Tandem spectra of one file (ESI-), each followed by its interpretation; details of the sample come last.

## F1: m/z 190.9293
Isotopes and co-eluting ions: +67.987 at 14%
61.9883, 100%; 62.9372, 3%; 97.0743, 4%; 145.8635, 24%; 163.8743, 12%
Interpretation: Likely inorganic or metal-containing ion. This scan alone may not settle the call. It comes off at 20.3 min. Energy setting: 53.

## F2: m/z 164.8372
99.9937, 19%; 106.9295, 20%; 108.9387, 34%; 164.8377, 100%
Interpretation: Likely inorganic or metal-containing ion. This scan alone may not settle the call. It comes off at 20.9 min. Energy setting: 53.

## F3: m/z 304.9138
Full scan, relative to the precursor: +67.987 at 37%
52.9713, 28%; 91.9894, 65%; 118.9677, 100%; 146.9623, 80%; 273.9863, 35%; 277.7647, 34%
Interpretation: Likely inorganic or metal-containing ion. It comes off at 20.5 min. Energy setting: 53.

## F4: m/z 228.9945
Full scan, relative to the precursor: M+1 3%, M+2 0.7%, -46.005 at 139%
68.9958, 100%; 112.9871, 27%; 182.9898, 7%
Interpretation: Ion formula probably C4H3F6O4-. It comes off at 20.3 min. Energy setting: 53.
Peaks: m/z 182.9898 C3HF6O2- loss of CH2O2; m/z 68.9958 CF3- loss of C3H3F3O4

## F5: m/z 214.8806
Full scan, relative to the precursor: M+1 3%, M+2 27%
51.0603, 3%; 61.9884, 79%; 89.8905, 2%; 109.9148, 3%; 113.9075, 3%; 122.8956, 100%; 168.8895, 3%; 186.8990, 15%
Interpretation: Likely inorganic or metal-containing ion. It comes off at 20.4 min. Energy setting: 53.

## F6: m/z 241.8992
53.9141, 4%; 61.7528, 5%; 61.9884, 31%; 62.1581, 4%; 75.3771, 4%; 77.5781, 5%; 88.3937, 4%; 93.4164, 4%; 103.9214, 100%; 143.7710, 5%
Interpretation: Likely inorganic or metal-containing ion. This scan alone may not settle the call. It comes off at 20.9 min. Energy setting: 53.

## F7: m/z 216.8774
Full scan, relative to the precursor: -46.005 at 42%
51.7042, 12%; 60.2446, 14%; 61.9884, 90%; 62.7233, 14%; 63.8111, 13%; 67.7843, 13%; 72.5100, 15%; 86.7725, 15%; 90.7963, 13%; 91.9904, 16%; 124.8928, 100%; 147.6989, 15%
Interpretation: Likely inorganic or metal-containing ion. It comes off at 20.6 min. Energy setting: 53.

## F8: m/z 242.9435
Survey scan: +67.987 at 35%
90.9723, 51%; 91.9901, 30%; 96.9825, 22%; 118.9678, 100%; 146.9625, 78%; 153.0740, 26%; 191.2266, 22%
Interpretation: Likely inorganic or metal-containing ion. It comes off at 20.8 min. Energy setting: 53.

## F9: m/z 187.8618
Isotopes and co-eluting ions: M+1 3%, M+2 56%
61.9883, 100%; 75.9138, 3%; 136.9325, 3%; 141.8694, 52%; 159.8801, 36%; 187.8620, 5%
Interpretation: Likely inorganic or metal-containing ion. It comes off at 20.5 min. Energy setting: 53.

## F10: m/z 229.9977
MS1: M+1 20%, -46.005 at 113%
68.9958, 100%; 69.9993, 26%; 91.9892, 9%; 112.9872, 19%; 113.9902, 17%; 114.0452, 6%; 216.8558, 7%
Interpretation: Ion formula probably C4H3F6O4-. What was isolated is the M+1 isotope of that ion. It comes off at 20.1 min. Energy setting: 53.

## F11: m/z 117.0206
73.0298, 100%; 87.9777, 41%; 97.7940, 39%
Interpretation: Ion formula probably C5HN4-. This ion alone may not settle the call. The spectrum may be mixed. It comes off at 20.7 min. Energy setting: 53.

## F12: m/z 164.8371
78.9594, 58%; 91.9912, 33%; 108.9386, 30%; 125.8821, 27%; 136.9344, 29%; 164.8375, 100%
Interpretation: Likely inorganic or metal-containing ion. It comes off at 20.5 min. Energy setting: 53.

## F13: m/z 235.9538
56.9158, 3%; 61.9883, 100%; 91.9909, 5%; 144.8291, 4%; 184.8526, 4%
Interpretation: Ranked ion formulas (unconfirmed): C5H3ClN3O4S-, score 0.09. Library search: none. It comes off at 20.2 min. Energy setting: 53.

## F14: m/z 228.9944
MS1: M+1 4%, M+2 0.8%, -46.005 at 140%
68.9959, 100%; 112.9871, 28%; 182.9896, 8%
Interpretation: Ion formula probably C4H3F6O4-. It comes off at 20.7 min. Energy setting: 53.
Peaks: m/z 182.9896 C3HF6O2- loss of CH2O2; m/z 68.9959 CF3- loss of C3H3F3O4

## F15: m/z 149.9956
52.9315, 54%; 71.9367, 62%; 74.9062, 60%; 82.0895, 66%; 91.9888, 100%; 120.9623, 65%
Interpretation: Likely inorganic or metal-containing ion. It comes off at 20.4 min. Energy setting: 53.

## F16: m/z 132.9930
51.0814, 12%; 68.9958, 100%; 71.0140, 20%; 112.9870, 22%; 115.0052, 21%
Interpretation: Low-mass fragments fit 71.0140 C3H3O2-. Formula: undetermined. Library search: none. The spectrum may be mixed. It comes off at 20.3 min. Energy setting: 53.

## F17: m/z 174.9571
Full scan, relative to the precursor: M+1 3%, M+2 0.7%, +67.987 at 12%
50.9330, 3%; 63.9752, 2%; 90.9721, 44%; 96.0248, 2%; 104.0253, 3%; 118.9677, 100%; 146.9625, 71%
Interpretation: Probably not a sample metabolite as such: calcium adduct ion, CaC3H3O6-. It comes off at 20.6 min. Energy setting: 53.

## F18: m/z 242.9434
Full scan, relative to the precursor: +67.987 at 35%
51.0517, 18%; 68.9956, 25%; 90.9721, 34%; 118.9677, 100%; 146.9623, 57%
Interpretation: Likely inorganic or metal-containing ion. It comes off at 20.3 min. Energy setting: 53.

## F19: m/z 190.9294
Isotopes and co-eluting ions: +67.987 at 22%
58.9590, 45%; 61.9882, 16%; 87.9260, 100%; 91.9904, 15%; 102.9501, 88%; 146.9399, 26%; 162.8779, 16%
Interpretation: Likely inorganic or metal-containing ion. It comes off at 20.9 min. Energy setting: 53.

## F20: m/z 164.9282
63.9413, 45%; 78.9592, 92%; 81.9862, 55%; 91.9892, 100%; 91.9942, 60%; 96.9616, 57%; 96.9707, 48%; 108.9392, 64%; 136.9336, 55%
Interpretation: Likely inorganic or metal-containing ion. This scan alone may not settle the call. The spectrum may be mixed. It comes off at 20.5 min. Energy setting: 53.

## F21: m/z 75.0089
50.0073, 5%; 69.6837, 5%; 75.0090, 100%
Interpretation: Ion formula probably C2H3O3-. This scan alone may not settle the call. It comes off at 20.7 min. Energy setting: 53.

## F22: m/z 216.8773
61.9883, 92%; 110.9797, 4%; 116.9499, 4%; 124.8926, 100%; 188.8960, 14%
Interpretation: Likely inorganic or metal-containing ion. It comes off at 20.1 min. Energy setting: 53.

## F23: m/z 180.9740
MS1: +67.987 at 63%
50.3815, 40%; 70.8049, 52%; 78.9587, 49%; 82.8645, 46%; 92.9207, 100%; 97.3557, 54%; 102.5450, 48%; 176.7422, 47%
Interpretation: Likely inorganic or metal-containing ion. This scan alone may not settle the call. It comes off at 20.3 min. Energy setting: 53.

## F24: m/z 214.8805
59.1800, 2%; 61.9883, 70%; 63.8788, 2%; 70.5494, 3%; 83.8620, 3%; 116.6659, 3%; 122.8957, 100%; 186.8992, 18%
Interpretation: Likely inorganic or metal-containing ion. It comes off at 20.8 min. Energy setting: 53.

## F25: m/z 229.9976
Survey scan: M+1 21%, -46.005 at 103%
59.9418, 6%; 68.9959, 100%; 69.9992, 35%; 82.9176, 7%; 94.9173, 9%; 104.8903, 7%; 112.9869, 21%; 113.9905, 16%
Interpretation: Ion formula probably C4H3F6O4-. What was isolated is the M+1 isotope of that ion. It comes off at 20.6 min. Energy setting: 53.

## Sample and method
Acquired on: Thermo Q Exactive Orbitrap
Run type: pooled QC
Run details: material: Duodenum; sample source: Quality Control; treatment group: Quality Control
Dataset: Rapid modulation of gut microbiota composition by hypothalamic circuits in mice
